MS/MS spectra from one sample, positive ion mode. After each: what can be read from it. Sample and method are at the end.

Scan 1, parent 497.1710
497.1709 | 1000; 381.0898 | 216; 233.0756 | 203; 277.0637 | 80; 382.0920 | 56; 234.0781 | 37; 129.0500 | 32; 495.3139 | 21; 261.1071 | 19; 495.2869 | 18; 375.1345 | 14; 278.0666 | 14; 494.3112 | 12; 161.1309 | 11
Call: Ion formula probably C23H29O12+. This spectrum alone may not be enough to confirm it. Elutes at 5.6 min.

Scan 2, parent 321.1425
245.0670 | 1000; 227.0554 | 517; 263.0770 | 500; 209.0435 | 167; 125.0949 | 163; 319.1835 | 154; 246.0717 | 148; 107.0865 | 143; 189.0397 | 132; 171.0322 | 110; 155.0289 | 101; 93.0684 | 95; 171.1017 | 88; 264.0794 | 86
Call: Ion formula probably C16H21N2O5+. This spectrum alone may not be enough to confirm it. Elutes at 5.8 min.
Fragment ions: 209.0435 C10H9O5+ | 171.1017 C9H15O3+ | 125.0949 C8H13O+ | 107.0865 C8H11+ | 93.0684 C7H9+
Chance of each structure for C16H20N2O5 [M+H]+: 0.14 Cc1ncc(CO)c(Cc2nc(C)c(O)c(CO)c2CO)c1O | 0.86 other

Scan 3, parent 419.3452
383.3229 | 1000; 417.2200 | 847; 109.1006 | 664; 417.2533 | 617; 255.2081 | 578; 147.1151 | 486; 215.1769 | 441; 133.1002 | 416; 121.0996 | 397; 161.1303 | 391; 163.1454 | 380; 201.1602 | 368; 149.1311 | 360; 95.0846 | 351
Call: Precursor loses 2 H2O to 383.3229. Elutes at 5.9 min.

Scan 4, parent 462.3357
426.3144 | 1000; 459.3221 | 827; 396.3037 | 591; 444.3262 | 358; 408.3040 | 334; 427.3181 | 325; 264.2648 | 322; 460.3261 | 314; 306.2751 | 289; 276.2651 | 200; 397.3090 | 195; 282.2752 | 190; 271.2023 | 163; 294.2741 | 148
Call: Precursor loses H2O to 444.3262, 2 H2O to 426.3144, 3 H2O to 408.3040, C6H12O6 to 282.2752. Elutes at 5.9 min.

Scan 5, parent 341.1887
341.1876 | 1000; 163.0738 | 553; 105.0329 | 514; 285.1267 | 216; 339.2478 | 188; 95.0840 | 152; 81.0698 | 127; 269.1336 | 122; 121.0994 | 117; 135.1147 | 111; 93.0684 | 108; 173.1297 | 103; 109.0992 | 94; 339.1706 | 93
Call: Precursor loses C4H8 to 285.1267. Tentative formulas, best first: C17H29N2O3S+ (score 0.08, explains 74%). Elutes at 5.9 min.

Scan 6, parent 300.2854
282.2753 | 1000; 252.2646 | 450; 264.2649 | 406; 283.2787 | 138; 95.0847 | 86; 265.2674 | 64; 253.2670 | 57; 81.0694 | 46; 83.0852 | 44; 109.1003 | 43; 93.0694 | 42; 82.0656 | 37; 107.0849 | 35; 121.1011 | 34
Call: Precursor loses H2O to 282.2753, 2 H2O to 264.2649. Elutes at 6.1 min.

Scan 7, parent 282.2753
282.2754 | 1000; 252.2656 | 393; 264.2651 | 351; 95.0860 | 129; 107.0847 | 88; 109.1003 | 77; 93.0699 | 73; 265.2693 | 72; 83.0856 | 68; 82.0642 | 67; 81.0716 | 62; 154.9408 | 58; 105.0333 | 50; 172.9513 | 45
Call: Precursor loses H2O to 264.2651, CH2O to 252.2656. Small ions: 81.0716 C6H9+. Elutes at 6.1 min.

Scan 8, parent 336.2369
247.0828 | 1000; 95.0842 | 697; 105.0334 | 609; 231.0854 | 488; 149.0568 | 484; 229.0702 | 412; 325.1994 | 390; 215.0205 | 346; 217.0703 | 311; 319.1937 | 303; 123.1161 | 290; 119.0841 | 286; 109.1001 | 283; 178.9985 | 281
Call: Unassigned. Elutes at 6.2 min.

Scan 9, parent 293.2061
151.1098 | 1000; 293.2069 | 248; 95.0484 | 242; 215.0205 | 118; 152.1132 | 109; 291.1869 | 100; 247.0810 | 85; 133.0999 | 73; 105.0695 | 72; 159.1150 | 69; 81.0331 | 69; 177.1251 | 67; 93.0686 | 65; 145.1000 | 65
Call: Likely formula C16H30O3 ([M+Na]+, ion C16H30NaO3+). Elutes at 6.2 min.
Fragment ions: 293.2069 C16H30NaO3+ (precursor) | 177.1251 C10H18NaO+ | 151.1098 C8H16NaO+

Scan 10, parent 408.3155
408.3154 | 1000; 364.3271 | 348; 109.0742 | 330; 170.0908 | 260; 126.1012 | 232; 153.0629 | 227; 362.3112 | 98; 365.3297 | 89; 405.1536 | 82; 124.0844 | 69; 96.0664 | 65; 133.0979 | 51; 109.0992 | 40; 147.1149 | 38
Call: Precursor loses CO2 to 364.3271, CH2O2 to 362.3112. Elutes at 6.3 min.

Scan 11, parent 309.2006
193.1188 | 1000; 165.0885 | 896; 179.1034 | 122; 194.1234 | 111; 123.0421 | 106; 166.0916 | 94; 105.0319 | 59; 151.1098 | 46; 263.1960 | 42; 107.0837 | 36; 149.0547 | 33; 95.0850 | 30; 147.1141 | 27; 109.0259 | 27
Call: Tentative formulas, best first: C13H29N2O6+ (score 0.20, explains 83%). Elutes at 6.4 min.

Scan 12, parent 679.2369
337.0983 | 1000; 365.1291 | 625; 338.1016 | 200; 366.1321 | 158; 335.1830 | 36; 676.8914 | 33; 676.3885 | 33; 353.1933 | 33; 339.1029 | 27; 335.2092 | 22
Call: Tentative formulas, best first: C36H39O13+ (score 0.11, explains 83%); C43H35O8+ (score 0.09, explains 83%). Elutes at 6.6 min.

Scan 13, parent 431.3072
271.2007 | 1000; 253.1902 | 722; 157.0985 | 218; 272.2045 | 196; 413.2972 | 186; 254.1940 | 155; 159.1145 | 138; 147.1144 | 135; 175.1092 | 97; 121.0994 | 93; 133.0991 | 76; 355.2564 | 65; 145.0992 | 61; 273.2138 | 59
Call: Ion formula probably C22H43N2O6+. A better scan would help confirm this. Elutes at 6.6 min.
Fragment ions: 413.2972 C22H41N2O5+ (H2O lost) | 355.2564 C19H35N2O4+ (C3H8O2 lost) | 271.2007 C14H27N2O3+ | 253.1902 C14H25N2O2+ | 175.1092 C7H15N2O3+ | 159.1145 C7H15N2O2+ | 157.0985 C7H13N2O2+ | 147.1144 C6H15N2O2+ | 145.0992 C6H13N2O2+ | 133.0991 C5H13N2O2+
Chance of each structure for C22H42N2O6 [M+H]+: 0.28 N-3-hydroxy-13-methyl-hexadecanoyl glycyl-serine, CC(C)CCCCCCCCCCCC(O)CC(=O)NCC(=O)NC(CO)C(=O)O | 0.72 other

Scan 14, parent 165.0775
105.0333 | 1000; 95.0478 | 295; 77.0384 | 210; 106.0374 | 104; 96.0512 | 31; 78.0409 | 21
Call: Tentative formulas, best first: C7H9N4O+ (score 0.78, explains 72%). If right, neutral C7H8N4O, [M+H]+. Elutes at 6.8 min.

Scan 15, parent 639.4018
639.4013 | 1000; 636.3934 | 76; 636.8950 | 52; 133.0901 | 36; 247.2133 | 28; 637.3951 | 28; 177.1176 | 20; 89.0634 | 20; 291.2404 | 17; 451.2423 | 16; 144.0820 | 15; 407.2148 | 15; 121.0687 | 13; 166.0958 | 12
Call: Ion formula probably C33H60NaO10+. Another ion of the same compound would help confirm this. Elutes at 6.9 min.

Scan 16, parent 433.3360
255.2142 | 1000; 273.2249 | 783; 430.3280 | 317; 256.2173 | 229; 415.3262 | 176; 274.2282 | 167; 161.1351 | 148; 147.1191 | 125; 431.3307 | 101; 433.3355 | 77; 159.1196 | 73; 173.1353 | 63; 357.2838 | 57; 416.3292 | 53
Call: [M+H]+ of C27H44O4; a weak lead is Barbourgenin, CC1C2C(CC3C4CCC5CC(O)CCC5(C)C4CCC32C)OC12CCC(CO)CO2 or something close to it. Elutes at 7.0 min.
Fragment ions: 415.3262 C27H43O3+ (H2O lost) | 273.2249 C19H29O+ | 255.2142 C19H27+

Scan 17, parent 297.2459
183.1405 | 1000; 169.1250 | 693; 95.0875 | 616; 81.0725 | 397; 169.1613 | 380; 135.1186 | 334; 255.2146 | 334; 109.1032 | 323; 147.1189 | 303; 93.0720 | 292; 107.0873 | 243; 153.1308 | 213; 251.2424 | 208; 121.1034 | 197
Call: Ion formula C18H33O3+; adduct and structure open. A better scan would help confirm this. Some main peaks are unassigned, so the spectrum may be mixed. Elutes at 7.0 min.

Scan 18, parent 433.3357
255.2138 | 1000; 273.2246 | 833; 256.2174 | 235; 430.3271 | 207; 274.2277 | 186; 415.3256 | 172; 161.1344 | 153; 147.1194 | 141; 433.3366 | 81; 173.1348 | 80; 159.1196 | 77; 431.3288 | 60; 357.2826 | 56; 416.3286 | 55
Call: [M+H]+ of C27H44O4; a weak lead is Barbourgenin, CC1C2C(CC3C4CCC5CC(O)CCC5(C)C4CCC32C)OC12CCC(CO)CO2 or something close to it. Elutes at 7.1 min.
Fragment ions: 433.3366 C27H45O4+ (precursor) | 415.3256 C27H43O3+ (H2O lost) | 357.2826 C24H37O2+ (C3H8O2 lost) | 273.2246 C19H29O+ | 255.2138 C19H27+ | 173.1348 C13H17+ | 161.1344 C12H17+

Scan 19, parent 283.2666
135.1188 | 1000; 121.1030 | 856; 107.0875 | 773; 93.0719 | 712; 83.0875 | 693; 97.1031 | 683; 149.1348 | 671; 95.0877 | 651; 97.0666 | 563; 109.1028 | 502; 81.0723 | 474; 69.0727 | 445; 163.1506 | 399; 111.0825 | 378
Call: Likely formula C18H34O2 ([M+H]+, ion C18H35O2+). A better scan would help confirm this. Elutes at 7.1 min.
Fragment ions: 135.1188 C10H15+ | 121.1030 C9H13+ | 111.0825 C7H11O+ | 109.1028 C8H13+ | 107.0875 C8H11+ | 97.1031 C7H13+ | 97.0666 C6H9O+ | 93.0719 C7H9+ | 83.0875 C6H11+

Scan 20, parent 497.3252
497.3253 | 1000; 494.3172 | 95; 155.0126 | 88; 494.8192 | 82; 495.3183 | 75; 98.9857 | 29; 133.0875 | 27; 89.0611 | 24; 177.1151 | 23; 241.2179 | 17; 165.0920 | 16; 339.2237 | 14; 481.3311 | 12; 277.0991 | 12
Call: Ion formula probably C24H50O8P+. Elutes at 7.1 min.

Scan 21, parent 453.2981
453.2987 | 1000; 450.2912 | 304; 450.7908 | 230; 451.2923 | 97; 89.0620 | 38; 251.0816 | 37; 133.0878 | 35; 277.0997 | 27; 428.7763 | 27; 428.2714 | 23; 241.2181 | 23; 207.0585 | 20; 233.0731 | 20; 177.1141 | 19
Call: Ion formula C27H42NaO4+; adduct and structure open. Another ion of the same compound would help confirm this. Elutes at 7.1 min.

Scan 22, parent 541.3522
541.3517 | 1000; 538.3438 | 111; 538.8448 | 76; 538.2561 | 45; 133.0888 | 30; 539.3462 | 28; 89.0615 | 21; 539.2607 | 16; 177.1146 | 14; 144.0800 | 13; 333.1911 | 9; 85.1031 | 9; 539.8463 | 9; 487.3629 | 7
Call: Small ions: 89.0615 C4H9O2+, 85.1031 C6H13+. Elutes at 7.2 min.

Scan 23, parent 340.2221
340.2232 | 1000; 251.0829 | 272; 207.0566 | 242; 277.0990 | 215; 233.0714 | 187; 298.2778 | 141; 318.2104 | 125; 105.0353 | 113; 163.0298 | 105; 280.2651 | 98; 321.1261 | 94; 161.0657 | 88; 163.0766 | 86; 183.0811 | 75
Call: Unassigned. Elutes at 7.3 min.

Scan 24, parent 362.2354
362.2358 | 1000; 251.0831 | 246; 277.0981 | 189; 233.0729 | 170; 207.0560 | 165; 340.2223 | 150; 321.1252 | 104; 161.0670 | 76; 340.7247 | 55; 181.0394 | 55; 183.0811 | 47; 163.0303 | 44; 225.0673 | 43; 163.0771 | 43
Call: Likely calcium adduct ion: CaC17H39N2OCl+. Elutes at 7.3 min.

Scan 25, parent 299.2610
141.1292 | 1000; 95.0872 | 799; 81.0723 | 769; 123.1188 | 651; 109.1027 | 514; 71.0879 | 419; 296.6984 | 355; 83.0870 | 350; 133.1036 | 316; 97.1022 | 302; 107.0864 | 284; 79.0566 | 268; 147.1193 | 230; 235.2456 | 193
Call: Tentatively 10-Oxooctadecanoic acid, CCCCCCCCC(=O)CCCCCCCCC(=O)O (C18H34O3, [M+H]+). Elutes at 7.3 min.
Fragment ions: 141.1292 C9H17O+ | 123.1188 C9H15+ | 109.1027 C8H13+ | 107.0864 C8H11+ | 97.1022 C7H13+ | 95.0872 C7H11+ | 83.0870 C6H11+
Chance of each structure for C18H34O3 [M+H]+: 0.63 10-Oxooctadecanoic acid, CCCCCCCCC(=O)CCCCCCCCC(=O)O | 0.37 other

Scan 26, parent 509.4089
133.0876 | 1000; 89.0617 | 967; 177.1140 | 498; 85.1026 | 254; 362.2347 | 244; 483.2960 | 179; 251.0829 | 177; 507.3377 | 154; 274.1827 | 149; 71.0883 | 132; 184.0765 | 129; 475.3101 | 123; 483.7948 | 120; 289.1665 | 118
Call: Ion formula probably C27H57O8+. Elutes at 7.3 min.
Fragment ions: 85.1026 C6H13+
Chance of each structure for C27H56O8 [M+H]+: 0.18 CCCCCCCCCCCCCOCCOCCOCCOCCOCCOCCOCCO | 0.09 CC(C)CCCCCCCCCCOCCOCCOCCOCCOCCOCCOCCO | 0.73 other

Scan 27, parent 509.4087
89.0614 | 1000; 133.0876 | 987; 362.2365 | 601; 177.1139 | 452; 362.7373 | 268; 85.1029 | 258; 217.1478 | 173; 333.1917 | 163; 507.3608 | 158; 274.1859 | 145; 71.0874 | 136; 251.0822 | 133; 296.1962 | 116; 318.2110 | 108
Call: Small ions: 89.0614 C4H9O2+, 85.1029 C6H13+, 71.0874 C5H11+. Elutes at 7.4 min.

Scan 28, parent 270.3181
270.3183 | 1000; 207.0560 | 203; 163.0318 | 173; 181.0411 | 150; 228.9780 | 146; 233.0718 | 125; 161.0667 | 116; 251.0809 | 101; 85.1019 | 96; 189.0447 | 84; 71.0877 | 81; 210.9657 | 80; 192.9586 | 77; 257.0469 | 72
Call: Ion formula probably C18H40N+. A better scan would help confirm this. Some main peaks are unassigned, so the spectrum may be mixed. Elutes at 7.4 min.

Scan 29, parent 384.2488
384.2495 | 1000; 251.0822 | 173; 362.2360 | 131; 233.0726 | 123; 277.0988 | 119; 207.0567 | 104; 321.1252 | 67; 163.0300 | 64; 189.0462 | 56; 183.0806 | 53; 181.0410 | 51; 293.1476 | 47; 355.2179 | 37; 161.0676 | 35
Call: Likely calcium adduct ion: CaC16H39N3O3Na+. Elutes at 7.4 min.

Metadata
Organism or sample type: Homo sapiens
MS platform: impact
Material: Stool
Method: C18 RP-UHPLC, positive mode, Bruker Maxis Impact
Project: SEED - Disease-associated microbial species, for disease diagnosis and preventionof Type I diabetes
